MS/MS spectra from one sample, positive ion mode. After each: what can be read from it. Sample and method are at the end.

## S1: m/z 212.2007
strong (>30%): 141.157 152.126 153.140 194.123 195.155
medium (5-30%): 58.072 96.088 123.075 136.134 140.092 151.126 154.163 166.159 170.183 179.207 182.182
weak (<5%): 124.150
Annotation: Losses from the precursor: C2H6O to 166.159. Fragments with one fitting formula: 166.159 C11H20N+. RT 2890 s.

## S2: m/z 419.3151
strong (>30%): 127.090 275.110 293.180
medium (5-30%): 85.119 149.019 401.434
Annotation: The ion is C26H43O4+. This scan alone may not settle the call. Some main peaks are unassigned, so the spectrum may be mixed. RT 2896 s.

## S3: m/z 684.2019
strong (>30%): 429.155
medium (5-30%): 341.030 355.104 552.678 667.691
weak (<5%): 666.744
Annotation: Likely siloxane background ion. This scan alone may not settle the call. Confidence 0.93. RT 2905 s.

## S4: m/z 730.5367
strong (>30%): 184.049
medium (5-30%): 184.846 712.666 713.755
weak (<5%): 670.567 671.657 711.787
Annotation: Best ion formula, uncertain: C40H77NO8P+. Confidence 0.62. RT 2913 s.

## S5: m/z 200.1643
strong (>30%): 116.107 [C6H14NO+ loss of C5H8O] 139.123 158.117 [C8H16NO2+ loss of C3H6]
medium (5-30%): 98.096 [C6H12N+] 140.106 [C8H14NO+ loss of C3H8O] 140.126 200.164 [precursor]
weak (<5%): 97.076
Annotation: C11H22NO2+; most likely C11H21NO2 as [M+H]+. No structure assigned. Confidence 0.74. RT 2915 s.

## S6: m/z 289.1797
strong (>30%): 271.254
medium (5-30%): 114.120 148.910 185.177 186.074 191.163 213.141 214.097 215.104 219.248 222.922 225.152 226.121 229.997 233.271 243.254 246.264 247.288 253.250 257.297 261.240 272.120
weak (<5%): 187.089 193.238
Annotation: Best ion formula, uncertain: C18H25O3+. This scan alone may not settle the call. Some main peaks are unassigned, so the spectrum may be mixed. RT 2935 s.

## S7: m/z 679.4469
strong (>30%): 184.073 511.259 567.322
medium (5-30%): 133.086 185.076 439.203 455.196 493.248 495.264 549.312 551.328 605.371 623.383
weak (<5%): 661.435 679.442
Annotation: Losses from the precursor: C4H8 to 623.383. Ranked ion formulas (unconfirmed): C44H59N2O4+ (89% of fragment height). RT 2936 s.

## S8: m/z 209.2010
strong (>30%): 209.200 [precursor]
medium (5-30%): 100.112 [C6H14N+] 182.190 [C12H24N+ loss of HCN]
weak (<5%): 139.123 [C8H15N2+ loss of C5H10] 152.143 [C10H18N+ loss of C3H7N] 153.138 [C9H17N2+ loss of C4H8] 166.158 [C11H20N+ loss of C2H5N]
Annotation: C13H25N2+; most likely C13H24N2 as [M+H]+. No structure assigned. Confidence 0.82. RT 2952 s.

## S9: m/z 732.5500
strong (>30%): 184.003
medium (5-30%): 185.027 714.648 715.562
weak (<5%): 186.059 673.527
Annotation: Ranked ion formulas (unconfirmed): C40H79NO8P+ (49% of fragment height). RT 2957 s.

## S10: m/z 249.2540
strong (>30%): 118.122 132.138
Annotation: Fragments with one fitting formula: 132.138 C7H18NO+, 118.122 C6H16NO+. RT 2972 s.

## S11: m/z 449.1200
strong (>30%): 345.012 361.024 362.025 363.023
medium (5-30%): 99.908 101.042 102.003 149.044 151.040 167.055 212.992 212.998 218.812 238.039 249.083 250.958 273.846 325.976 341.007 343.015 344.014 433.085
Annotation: Likely metal adduct ion. Confidence 0.57. RT 2983 s.

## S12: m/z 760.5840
strong (>30%): 184.112 [C13H14N+]
medium (5-30%): 281.059 283.079 431.152 504.372 505.218 575.694 619.700 717.584 742.570 [C42H81NO7P+ loss of H2O] 743.547
weak (<5%): 282.088 430.137
Annotation: Best ion formula, uncertain: C42H83NO8P+. Confidence 0.80. RT 3008 s.

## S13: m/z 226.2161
strong (>30%): 226.216 [precursor]
medium (5-30%): 100.112 [C6H14N+] 167.154
weak (<5%): 111.092 122.096 [C8H12N+] 123.117 [C9H15+] 141.127 [C9H17O+ loss of C5H11N] 143.118 150.127 155.118 166.084 166.159 [C11H20N+ loss of C3H8O] 208.169 209.164
Annotation: Best ion formula, uncertain: C14H28NO+. This spectrum alone may not be enough to confirm it. Confidence 0.76. RT 3008 s.

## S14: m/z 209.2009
strong (>30%): 209.200 [precursor]
medium (5-30%): 100.112 [C6H14N+] 182.190 [C12H24N+ loss of HCN]
weak (<5%): 139.123 [C8H15N2+ loss of C5H10] 152.143 [C10H18N+ loss of C3H7N] 153.138 [C9H17N2+ loss of C4H8] 166.159 [C11H20N+ loss of C2H5N]
Annotation: C13H25N2+; most likely C13H24N2 as [M+H]+. No structure assigned. Confidence 0.82. RT 3017 s.

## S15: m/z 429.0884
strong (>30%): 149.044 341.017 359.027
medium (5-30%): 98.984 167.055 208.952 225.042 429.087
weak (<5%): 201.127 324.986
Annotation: Likely siloxane background ion. Confidence 0.95. RT 3034 s.

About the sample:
Organism: Homo sapiens
MS platform: LTQ Orbitrap Velos
Preparation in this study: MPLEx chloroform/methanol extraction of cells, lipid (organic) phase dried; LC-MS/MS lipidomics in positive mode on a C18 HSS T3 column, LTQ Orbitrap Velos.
Treatment: icMERS-CoV infection
Time: 36 h
Method: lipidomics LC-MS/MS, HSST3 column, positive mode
Material: primary lung fibroblasts
Study: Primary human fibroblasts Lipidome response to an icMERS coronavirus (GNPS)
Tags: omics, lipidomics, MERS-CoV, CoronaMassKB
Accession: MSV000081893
